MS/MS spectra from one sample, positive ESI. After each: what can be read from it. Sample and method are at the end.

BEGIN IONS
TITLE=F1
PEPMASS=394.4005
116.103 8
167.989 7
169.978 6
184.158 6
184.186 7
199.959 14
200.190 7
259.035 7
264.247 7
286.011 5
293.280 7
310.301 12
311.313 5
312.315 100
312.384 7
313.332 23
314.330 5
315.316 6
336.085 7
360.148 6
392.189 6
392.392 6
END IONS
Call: Best ion formula, uncertain: C26H52NO+. A better scan would help confirm this. Some main peaks are unassigned, so the spectrum may be mixed. RT 539 s.

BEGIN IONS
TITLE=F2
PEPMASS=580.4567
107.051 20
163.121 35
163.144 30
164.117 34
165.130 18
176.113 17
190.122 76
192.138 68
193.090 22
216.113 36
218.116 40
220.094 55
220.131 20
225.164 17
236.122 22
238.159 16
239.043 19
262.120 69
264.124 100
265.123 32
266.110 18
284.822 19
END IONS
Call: Best ion formula, uncertain: C34H62NO6+. Another ion of the same compound would help confirm this. RT 533 s.
Peak formulas, by exact mass: 190.122 C12H16NO+ | 192.138 C12H18NO+ | 218.116 C13H16NO2+ | 225.164 C17H21+ | 238.159 C17H20N+ | 264.124 C14H18NO4+ | 265.123 C18H17O2+

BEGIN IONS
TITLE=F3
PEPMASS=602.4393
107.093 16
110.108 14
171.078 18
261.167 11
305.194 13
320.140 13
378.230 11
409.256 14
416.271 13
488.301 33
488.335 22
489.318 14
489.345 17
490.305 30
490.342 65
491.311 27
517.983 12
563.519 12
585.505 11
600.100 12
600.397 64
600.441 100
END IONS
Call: Best ion formula, uncertain: C34H61NNaO6+. A better scan would help confirm this. RT 532 s.

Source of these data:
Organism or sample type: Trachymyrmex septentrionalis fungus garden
Mass spectrometer: maXis
Sample metadata: extract: dichloromethane-methanol 2:1; latitude and longitude as deposited: 34.92 N, 79.35 W; method: reverse phase C18, ESI positive, maXis Q-TOF; material: fungus garden
Project: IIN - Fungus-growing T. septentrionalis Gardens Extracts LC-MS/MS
